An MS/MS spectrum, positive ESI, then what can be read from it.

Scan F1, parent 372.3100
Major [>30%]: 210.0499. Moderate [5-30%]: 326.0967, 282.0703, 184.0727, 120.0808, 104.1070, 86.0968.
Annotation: Ion formula probably C21H42NO4+. This scan alone may not settle the call. Some main peaks are unassigned, so the spectrum may be mixed. Retention time: 0.6 min.

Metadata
MS platform: Q Exactive
Preparation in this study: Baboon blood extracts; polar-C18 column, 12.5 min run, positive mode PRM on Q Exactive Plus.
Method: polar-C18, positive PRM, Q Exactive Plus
Run type: pooled QC
Data set: Massive UTEP BB Pos PRM 04192019
Accession: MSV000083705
